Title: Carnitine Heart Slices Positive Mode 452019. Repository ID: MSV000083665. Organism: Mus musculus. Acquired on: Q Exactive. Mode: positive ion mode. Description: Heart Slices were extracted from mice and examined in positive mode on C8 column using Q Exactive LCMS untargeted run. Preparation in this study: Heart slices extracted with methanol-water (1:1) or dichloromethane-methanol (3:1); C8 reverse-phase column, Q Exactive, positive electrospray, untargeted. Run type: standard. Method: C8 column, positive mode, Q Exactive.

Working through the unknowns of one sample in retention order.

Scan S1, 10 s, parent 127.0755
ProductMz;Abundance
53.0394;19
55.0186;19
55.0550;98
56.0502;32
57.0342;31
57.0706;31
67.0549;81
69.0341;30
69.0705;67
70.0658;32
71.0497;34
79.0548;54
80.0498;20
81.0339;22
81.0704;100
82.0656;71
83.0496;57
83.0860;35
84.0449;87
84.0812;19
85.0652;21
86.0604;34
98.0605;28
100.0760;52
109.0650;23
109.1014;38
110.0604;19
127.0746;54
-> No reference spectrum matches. Formula: undetermined. Losses from the precursor: H2O to 109.0650, CO2 to 83.0860, CH2O2 to 81.0704, C2H4O2 to 67.0549. Low-mass fragments fit 109.0650 C7H9O+, 98.0605 C5H8NO+, 86.0604 C4H8NO+, 85.0652 C5H9O+, 84.0449 C4H6NO+, 83.0860 C6H11+, 83.0496 C5H7O+, 82.0656 C5H8N+, 81.0704 C6H9+, 81.0339 C5H5O+, 80.0498 C5H6N+, 79.0548 C6H7+, 71.0497 C4H7O+, 69.0341 C4H5O+. Often a marker: 84.0449 (glutamate or glutamine fragment); isomers are possible.

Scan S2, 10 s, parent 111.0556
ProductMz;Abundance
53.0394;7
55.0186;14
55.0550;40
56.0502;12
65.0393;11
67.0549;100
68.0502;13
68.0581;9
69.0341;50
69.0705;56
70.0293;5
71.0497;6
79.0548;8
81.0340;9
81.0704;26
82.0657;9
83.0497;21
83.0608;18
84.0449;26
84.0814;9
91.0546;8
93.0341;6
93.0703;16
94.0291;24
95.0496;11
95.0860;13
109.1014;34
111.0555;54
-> Ion C5H7N2O+, likely [M+H]+ of C5H6N2O; structure open.

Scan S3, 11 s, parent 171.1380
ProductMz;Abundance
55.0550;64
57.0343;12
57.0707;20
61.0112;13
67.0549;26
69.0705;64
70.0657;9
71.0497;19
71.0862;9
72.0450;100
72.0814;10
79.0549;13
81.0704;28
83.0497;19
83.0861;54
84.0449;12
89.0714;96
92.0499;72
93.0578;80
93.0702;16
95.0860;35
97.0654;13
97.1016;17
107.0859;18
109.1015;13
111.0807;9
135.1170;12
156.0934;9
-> Ion C10H19O2+, likely [M+H]+ of C10H18O2; structure open. Confidence 0.90.
Fragment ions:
55.0550 C4H7+
57.0343 C3H5O+
57.0707 C4H9+
67.0549 C5H7+
69.0705 C5H9+
71.0497 C4H7O+
71.0862 C5H11+
79.0549 C6H7+ (C4H12O2 lost)
81.0704 C6H9+ (C4H10O2 lost)
83.0497 C5H7O+ (C5H12O lost)
83.0861 C6H11+ (C4H8O2 lost)
93.0702 C7H9+ (C3H10O2 lost)
95.0860 C7H11+ (C3H8O2 lost)
97.0654 C6H9O+ (C4H10O lost)
97.1016 C7H13+ (C3H6O2 lost)
107.0859 C8H11+ (C2H8O2 lost)
109.1015 C8H13+ (C2H6O2 lost)
111.0807 C7H11O+ (C3H8O lost)
135.1170 C10H15+ (2 H2O lost)

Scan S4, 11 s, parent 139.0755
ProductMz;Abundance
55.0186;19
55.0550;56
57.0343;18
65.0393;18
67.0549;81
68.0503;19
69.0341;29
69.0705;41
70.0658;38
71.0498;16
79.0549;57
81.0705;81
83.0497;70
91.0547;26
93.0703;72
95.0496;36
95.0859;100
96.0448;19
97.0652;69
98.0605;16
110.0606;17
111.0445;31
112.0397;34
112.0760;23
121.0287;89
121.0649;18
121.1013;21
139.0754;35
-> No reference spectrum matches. Formula: undetermined. Losses from the precursor: C2H2O to 97.0652, CO2 to 95.0859, CH2O2 to 93.0703, C2H4O2 to 79.0549. Low-mass fragments fit 121.0649 C8H9O+, 111.0445 C6H7O2+, 110.0606 C6H8NO+, 98.0605 C5H8NO+, 97.0652 C6H9O+, 96.0448 C5H6NO+, 95.0859 C7H11+, 95.0496 C6H7O+, 93.0703 C7H9+, 91.0547 C7H7+, 83.0497 C5H7O+, 81.0705 C6H9+, 71.0498 C4H7O+. Often a marker: 91.0547 (benzyl or tropylium); isomers are possible.

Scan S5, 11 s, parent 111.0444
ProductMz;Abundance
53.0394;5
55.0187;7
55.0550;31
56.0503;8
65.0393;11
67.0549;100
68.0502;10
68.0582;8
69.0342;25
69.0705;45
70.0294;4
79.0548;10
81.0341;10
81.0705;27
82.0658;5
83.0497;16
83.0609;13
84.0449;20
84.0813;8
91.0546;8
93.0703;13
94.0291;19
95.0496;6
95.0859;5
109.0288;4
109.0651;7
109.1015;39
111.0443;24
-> Ion C6H7O2+, likely [M+H]+ of C6H6O2; structure open. Confidence 0.85.
Fragment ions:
53.0394 C4H5+ (C2H2O2 lost)
55.0187 C3H3O+ (C3H4O lost)
55.0550 C4H7+ (C2O2 lost)
65.0393 C5H5+ (CH2O2 lost)
67.0549 C5H7+ (CO2 lost)
69.0342 C4H5O+ (C2H2O lost)
81.0341 C5H5O+ (CH2O lost)
83.0497 C5H7O+ (CO lost)
111.0443 precursor
Possible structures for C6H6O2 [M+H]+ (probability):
Hydroquinone, Oc1ccc(O)cc1 0.16
Catechol, Oc1ccccc1O 0.05
Resorcinol, Oc1cccc(O)c1 0.04
not listed 0.75

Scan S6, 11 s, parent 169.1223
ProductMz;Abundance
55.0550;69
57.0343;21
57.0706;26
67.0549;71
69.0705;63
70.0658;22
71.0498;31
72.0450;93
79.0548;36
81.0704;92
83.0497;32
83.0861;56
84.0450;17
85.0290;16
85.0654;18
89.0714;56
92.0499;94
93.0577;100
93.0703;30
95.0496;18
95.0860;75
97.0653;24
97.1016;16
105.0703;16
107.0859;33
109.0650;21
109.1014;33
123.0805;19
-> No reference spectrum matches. Formula: undetermined. Losses from the precursor: C2H6O to 123.0805, C2H4O2 to 109.1014. Low-mass fragments fit 123.0805 C8H11O+, 109.1014 C8H13+, 109.0650 C7H9O+, 107.0859 C8H11+, 97.1016 C7H13+, 97.0653 C6H9O+, 95.0860 C7H11+, 95.0496 C6H7O+, 93.0703 C7H9+, 85.0654 C5H9O+, 85.0290 C4H5O2+, 83.0861 C6H11+, 83.0497 C5H7O+, 81.0704 C6H9+, 79.0548 C6H7+.

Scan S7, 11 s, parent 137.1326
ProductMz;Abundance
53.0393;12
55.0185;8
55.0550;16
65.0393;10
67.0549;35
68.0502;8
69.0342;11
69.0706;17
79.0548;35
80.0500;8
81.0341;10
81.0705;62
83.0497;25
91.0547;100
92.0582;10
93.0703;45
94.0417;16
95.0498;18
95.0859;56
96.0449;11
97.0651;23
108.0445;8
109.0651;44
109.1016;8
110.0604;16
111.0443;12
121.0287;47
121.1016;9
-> Composition C10H17+; not identified further.

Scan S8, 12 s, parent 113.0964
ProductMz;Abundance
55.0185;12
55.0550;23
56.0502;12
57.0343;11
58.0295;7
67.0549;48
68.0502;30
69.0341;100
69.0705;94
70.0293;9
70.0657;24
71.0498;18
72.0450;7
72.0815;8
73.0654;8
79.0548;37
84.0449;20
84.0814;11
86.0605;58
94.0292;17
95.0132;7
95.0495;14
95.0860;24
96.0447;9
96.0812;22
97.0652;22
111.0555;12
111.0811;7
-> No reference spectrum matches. Formula: undetermined. Losses from the precursor: H2O to 95.0860, C3H6 to 71.0498, C2H6O to 67.0549, C4H8 to 57.0343. Low-mass fragments fit 111.0811 C7H11O+, 97.0652 C6H9O+, 95.0860 C7H11+, 84.0814 C5H10N+, 73.0654 C4H9O+, 70.0657 C4H8N+. Often a marker: 70.0657 (proline immonium); isomers are possible.

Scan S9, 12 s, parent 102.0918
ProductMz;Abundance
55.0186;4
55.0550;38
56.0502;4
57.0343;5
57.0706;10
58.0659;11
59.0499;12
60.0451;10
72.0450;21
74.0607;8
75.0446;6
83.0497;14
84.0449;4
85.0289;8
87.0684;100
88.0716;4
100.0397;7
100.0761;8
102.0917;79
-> Tentative composition C5H12NO+. Confidence 0.80.
Fragment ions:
55.0550 C4H7+ (CH5NO lost)
56.0502 C3H6N+ (C2H6O lost)
57.0343 C3H5O+ (C2H7N lost)
57.0706 C4H9+ (CH3NO lost)
58.0659 C3H8N+ (C2H4O lost)
59.0499 C3H7O+ (C2H5N lost)
60.0451 C2H6NO+ (C3H6 lost)
72.0450 C3H6NO+ (C2H6 lost)
74.0607 C3H8NO+ (C2H4 lost)
102.0917 precursor

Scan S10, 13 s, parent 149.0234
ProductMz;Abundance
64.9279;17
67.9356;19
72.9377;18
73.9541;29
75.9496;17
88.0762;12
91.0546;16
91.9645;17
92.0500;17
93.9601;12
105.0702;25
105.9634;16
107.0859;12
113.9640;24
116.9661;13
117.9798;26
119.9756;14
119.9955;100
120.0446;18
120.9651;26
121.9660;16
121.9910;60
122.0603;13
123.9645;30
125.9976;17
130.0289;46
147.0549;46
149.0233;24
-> Tentative composition C8H5O3+. A better scan would help confirm this. Much of the strong signal is not assigned to this ion.

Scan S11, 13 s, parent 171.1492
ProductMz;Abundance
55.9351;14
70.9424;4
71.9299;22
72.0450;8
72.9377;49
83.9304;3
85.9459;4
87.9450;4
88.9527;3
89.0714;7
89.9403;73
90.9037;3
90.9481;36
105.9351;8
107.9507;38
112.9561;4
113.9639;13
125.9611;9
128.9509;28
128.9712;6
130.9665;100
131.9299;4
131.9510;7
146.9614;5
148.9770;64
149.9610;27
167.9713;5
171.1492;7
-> Tentative composition C9H19N2O+. A better scan would help confirm this. Much of the strong signal is not assigned to this ion.

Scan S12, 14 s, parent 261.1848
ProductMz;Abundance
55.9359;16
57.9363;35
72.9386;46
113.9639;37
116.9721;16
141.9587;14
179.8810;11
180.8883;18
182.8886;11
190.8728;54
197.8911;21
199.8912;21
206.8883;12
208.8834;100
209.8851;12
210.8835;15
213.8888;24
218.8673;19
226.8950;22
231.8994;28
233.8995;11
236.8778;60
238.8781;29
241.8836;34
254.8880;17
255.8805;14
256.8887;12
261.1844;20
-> Composition C17H25O2+; not identified further. A better scan would help confirm this. Much of the strong signal is not assigned to this ion.

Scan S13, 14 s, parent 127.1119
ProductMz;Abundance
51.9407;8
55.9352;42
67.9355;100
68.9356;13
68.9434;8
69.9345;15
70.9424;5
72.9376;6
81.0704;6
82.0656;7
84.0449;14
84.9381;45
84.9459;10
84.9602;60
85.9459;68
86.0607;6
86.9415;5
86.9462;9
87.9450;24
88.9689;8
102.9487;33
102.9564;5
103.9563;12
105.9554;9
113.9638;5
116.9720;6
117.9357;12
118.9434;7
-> Tentative composition C8H15O+. A better scan would help confirm this. Much of the strong signal is not assigned to this ion.

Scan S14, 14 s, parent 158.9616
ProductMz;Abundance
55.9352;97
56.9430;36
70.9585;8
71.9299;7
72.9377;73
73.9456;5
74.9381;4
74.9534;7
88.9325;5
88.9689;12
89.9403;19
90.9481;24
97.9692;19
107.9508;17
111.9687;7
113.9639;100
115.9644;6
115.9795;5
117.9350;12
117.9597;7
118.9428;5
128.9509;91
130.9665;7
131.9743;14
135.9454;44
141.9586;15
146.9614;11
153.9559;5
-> Reads as inorganic or metal-containing ion. Confidence 0.80.

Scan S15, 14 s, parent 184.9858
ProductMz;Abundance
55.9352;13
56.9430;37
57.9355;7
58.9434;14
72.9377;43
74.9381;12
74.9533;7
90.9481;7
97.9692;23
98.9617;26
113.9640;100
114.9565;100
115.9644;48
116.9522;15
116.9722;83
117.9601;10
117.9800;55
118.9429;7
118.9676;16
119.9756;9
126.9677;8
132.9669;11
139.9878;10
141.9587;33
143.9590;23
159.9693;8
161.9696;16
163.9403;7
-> Reads as inorganic or metal-containing ion. Confidence 0.80.
